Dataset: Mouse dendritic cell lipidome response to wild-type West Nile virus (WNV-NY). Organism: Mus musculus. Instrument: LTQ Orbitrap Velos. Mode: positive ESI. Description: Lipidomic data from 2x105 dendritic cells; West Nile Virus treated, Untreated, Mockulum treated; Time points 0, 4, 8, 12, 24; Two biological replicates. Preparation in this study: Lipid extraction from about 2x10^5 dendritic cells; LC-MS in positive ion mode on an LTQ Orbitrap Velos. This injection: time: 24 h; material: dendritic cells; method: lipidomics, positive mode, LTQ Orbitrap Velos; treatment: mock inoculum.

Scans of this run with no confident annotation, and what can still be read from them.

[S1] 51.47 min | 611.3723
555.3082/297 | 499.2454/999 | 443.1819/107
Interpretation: Best ion formula, uncertain: C40H52O3P+. Likely class: Benzene and substituted derivatives.
Ranked candidates for C40H51O3P [M+H]+: 0.10 CC(C)(C)c1ccc(OP(Oc2ccc(-c3ccccc3)cc2)Oc2ccc(C(C)(C)C)cc2C(C)(C)C)c(C(C)(C)C)c1 (in silico); 0.90 something else
Annotated peaks: 555.3082: C36H44O3P+ loss of C4H8; 499.2454: C32H36O3P+; 443.1819: C28H28O3P+

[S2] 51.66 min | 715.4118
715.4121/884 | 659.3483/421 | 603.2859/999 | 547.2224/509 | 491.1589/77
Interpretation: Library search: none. Candidate ion formulas, none certain: C40H59O11+ 0.67. Top candidate: [M+H]+ of C40H58O11. Under C40H59O11+: peaks explained: 659.3483 C36H51O11+, 603.2859 C32H43O11+, 547.2224 C28H35O11+, 491.1589 C24H27O11+.

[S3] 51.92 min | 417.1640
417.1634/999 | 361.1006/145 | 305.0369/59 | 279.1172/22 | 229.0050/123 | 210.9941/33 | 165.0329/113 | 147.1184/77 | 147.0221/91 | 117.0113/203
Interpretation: Tentatively CC(C)(C)c1ccc(OP2OCC3(COP(O)OC3)CO2)c(C(C)(C)C)c1 or a related isomer (C19H30O6P2, [M+H]+).
Ranked candidates for C19H30O6P2 [M+H]+: 0.35 CC(C)(C)c1ccc(OP2OCC3(COP(O)OC3)CO2)c(C(C)(C)C)c1; 0.03 CC(C)(C)c1cccc(C(C)(C)C)c1OP1OCC2(COP(O)OC2)CO1 (in silico); 0.62 something else
Annotated peaks: 417.1634: C19H31O6P2+ (precursor); 361.1006: C15H23O6P2+ loss of C4H8; 305.0369: C11H15O6P2+; 279.1172: C15H20O3P+; 229.0050: C5H11O6P2+; 210.9941: C5H9O5P2+; 147.1184: C11H15+; 147.0221: C5H8O3P+

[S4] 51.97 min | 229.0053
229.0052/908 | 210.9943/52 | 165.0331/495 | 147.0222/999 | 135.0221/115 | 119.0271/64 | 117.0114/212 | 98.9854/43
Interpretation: Best ion formula, uncertain: C5H11O6P2+.
Ranked candidates for C5H10O6P2 [M+H]+: 0.20 OP1OCC2(CO1)COP(O)OC2; 0.09 OP(O)OCC12COP(OC1)OC2; 0.03 O=P(O)(O)CC12COP(OC1)OC2; 0.68 something else
Annotated peaks: 229.0052: C5H11O6P2+ (precursor); 210.9943: C5H9O5P2+ loss of H2O; 147.0222: C5H8O3P+ loss of H3O3P; 135.0221: C4H8O3P+ loss of CH3O3P

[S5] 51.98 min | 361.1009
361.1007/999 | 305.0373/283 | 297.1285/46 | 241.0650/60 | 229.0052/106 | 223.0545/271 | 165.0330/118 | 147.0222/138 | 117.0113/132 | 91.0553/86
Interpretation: Reads as calcium adduct ion (CaC17H21O6+).

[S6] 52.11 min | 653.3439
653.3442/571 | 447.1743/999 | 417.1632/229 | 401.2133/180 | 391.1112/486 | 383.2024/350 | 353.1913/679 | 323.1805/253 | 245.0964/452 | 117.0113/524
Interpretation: Best ion formula, uncertain: C34H55O8P2+.
Annotated peaks: 653.3442: C34H55O8P2+ (precursor); 447.1743: C20H33O7P2+; 417.1632: C19H31O6P2+; 391.1112: C16H25O7P2+; 383.2024: C20H32O5P+; 353.1913: C19H30O4P+; 323.1805: C18H28O3P+; 245.0964: C11H18O4P+

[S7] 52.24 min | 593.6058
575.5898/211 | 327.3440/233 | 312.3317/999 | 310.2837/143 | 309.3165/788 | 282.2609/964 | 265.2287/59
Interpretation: Ion formula C38H77N2O2+; adduct and structure open. This scan alone may not settle the call. Some main peaks are unassigned, so the spectrum may be mixed.

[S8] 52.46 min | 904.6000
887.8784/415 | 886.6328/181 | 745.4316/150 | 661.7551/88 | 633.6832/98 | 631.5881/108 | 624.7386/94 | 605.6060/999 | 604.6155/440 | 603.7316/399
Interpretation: Best ion formula, uncertain: C47H87NO13P+.

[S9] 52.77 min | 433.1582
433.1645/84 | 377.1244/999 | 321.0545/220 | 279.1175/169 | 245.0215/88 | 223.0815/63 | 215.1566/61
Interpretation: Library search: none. Candidate ion formulas, none certain: C23H24F3N2OS+ 0.09.

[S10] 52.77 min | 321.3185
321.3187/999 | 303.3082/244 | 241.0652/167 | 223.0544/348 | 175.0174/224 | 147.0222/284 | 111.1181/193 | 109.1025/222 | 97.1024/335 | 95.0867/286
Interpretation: Best ion formula, uncertain: C22H41O+.
Annotated peaks: 321.3187: C22H41O+ (precursor); 303.3082: C22H39+ loss of H2O; 111.1181: C8H15+; 109.1025: C8H13+; 97.1024: C7H13+; 95.0867: C7H11+

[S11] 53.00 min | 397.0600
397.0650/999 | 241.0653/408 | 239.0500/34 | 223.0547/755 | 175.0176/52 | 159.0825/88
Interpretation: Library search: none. Candidate ion formulas, none certain: C18H15ClN2NaO5+ 0.09.

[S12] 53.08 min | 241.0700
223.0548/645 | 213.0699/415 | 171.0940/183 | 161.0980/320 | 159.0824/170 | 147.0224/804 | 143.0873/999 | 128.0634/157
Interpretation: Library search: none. No confident formula. Fragments with one fitting formula: 143.0873 C11H11+.

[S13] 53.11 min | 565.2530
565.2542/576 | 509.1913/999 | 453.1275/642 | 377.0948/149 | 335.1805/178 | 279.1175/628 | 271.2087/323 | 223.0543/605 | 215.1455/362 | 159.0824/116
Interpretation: Best ion formula, uncertain: C29H43O7P2+.
Annotated peaks: 565.2542: C29H43O7P2+ (precursor); 509.1913: C25H35O7P2+ loss of C4H8; 453.1275: C21H27O7P2+; 377.0948: C15H23O7P2+; 335.1805: C19H28O3P+; 279.1175: C15H20O3P+; 271.2087: C19H27O+; 223.0543: C11H12O3P+; 215.1455: C15H19O+; 159.0824: C11H11O+

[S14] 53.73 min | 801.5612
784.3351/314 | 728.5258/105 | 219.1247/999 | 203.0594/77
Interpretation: Best ion formula, uncertain: C48H73N4O6+. Another ion of the same compound would help confirm this.
Annotated peaks: 219.1247: C10H19O5+; 203.0594: C9H7N4O2+

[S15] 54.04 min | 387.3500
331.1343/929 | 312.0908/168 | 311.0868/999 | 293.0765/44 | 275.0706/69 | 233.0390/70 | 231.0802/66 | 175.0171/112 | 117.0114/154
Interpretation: Best ion formula, uncertain: C23H47O4+. Another ion of the same compound would help confirm this.

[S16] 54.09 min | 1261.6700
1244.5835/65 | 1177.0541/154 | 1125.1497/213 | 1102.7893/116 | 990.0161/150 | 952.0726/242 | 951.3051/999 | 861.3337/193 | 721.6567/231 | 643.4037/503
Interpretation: Best ion formula, uncertain: C62H101O26+.

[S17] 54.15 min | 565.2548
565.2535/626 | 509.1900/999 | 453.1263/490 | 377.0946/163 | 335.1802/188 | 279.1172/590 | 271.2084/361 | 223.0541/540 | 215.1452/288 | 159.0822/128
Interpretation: Best ion formula, uncertain: C29H43O7P2+.
Annotated peaks: 565.2535: C29H43O7P2+ (precursor); 509.1900: C25H35O7P2+ loss of C4H8; 453.1263: C21H27O7P2+; 377.0946: C15H23O7P2+; 279.1172: C15H20O3P+; 271.2084: C19H27O+; 223.0541: C11H12O3P+; 215.1452: C15H19O+; 159.0822: C11H11O+

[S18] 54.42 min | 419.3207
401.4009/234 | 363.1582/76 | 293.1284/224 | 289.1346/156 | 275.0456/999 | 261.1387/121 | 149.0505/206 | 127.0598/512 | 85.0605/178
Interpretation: Best ion formula, uncertain: C26H43O4+. This scan alone may not settle the call. Some main peaks are unassigned, so the spectrum may be mixed.

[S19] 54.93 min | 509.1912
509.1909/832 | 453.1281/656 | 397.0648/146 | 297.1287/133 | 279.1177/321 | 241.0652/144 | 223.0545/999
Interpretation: Reads as metal adduct ion.

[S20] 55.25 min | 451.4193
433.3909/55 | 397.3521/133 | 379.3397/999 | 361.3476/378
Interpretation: Ion formula C29H55O3+; adduct and structure open. This scan alone may not settle the call. Some main peaks are unassigned, so the spectrum may be mixed.

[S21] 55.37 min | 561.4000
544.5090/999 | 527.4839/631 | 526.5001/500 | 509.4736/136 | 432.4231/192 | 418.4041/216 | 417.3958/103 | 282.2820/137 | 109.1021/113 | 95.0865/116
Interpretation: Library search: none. No confident formula. Fragments with one fitting formula: 109.1021 C8H13+, 95.0865 C7H11+.

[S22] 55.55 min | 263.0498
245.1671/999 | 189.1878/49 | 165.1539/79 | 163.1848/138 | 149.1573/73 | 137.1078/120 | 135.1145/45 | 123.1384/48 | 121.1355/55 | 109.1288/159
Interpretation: Best ion formula, uncertain: C13H12O4P+. This scan alone may not settle the call. Some main peaks are unassigned, so the spectrum may be mixed.

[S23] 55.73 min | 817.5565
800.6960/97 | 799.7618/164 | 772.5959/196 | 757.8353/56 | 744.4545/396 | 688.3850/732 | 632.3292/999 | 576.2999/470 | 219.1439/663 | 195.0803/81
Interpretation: Best ion formula, uncertain: C48H73N4O7+. Another ion of the same compound would help confirm this.

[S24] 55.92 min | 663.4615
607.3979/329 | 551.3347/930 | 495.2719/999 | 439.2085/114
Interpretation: Likely Tris(2,4-di-tert-butylphenyl)phosphate, CC(C)(C)c1ccc(OP(=O)(Oc2ccc(C(C)(C)C)cc2C(C)(C)C)Oc2ccc(C(C)(C)C)cc2C(C)(C)C)c(C(C)(C)C)c1 (C42H63O4P, [M+H]+). Likely class: Organic phosphoric acids and derivatives.
Ranked candidates for C42H63O4P [M+H]+: 0.80 Tris(2,4-di-tert-butylphenyl)phosphate, CC(C)(C)c1ccc(OP(=O)(Oc2ccc(C(C)(C)C)cc2C(C)(C)C)Oc2ccc(C(C)(C)C)cc2C(C)(C)C)c(C(C)(C)C)c1; 0.04 tris(3,5-ditert-butylphenyl) phosphate, CC(C)(C)c1cc(OP(=O)(Oc2cc(C(C)(C)C)cc(C(C)(C)C)c2)Oc2cc(C(C)(C)C)cc(C(C)(C)C)c2)cc(C(C)(C)C)c1; 0.16 something else
Annotated peaks: 607.3979: C38H56O4P+ loss of C4H8; 551.3347: C34H48O4P+; 495.2719: C30H40O4P+; 439.2085: C26H32O4P+

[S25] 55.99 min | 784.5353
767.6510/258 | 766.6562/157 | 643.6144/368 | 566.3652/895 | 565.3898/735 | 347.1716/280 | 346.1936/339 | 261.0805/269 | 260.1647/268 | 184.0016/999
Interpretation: Best ion formula, uncertain: C48H70N3O6+. Another ion of the same compound would help confirm this.
Annotated peaks: 566.3652: C33H48N3O5+; 347.1716: C26H21N+•; 346.1936: C19H26N2O4+•; 261.0805: C17H11NO2+•

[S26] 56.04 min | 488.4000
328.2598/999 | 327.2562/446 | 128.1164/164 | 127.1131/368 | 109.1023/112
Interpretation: Ion formula C27H54NO6+; adduct and structure open.

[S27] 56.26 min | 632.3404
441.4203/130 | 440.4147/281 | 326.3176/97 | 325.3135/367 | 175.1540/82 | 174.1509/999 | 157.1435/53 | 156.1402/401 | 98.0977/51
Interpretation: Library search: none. No confident formula. Fragments with one fitting formula: 156.1402 C9H18NO+, 98.0977 C6H12N+.

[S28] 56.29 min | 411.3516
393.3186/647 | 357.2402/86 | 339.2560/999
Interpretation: Best ion formula, uncertain: C25H47O4+. This scan alone may not settle the call.
Annotated peaks: 339.2560: C20H35O4+ loss of C5H12

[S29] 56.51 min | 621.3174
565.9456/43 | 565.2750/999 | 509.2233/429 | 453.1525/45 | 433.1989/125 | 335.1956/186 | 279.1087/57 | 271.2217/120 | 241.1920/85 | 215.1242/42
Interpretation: Ion formula C33H51O7P2+; adduct and structure open. This scan alone may not settle the call. Some main peaks are unassigned, so the spectrum may be mixed.

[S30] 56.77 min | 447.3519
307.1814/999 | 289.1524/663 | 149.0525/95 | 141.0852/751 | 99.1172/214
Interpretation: Best ion formula, uncertain: C28H47O4+. This scan alone may not settle the call. Some main peaks are unassigned, so the spectrum may be mixed.

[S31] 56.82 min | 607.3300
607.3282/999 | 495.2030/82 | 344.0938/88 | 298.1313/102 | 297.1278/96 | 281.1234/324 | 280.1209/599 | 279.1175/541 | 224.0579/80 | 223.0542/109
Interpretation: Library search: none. No confident formula.

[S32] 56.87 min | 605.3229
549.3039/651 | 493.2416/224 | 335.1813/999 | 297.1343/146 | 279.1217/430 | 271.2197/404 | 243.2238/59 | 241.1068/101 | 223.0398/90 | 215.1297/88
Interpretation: Ion formula C33H51O6P2+; adduct and structure open. This scan alone may not settle the call.

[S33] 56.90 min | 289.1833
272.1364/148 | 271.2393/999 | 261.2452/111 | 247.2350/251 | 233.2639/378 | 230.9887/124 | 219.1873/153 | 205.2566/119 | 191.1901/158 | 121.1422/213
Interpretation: Best ion formula, uncertain: C18H25O3+. This scan alone may not settle the call. Some main peaks are unassigned, so the spectrum may be mixed.

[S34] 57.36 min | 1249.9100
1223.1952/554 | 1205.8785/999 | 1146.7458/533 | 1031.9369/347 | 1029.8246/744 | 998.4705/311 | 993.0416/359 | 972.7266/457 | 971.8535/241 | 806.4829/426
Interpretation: Best ion formula, uncertain: C62H117N14O12+.
Annotated peaks: 1205.8785: C61H113N12O12+ loss of CH4N2
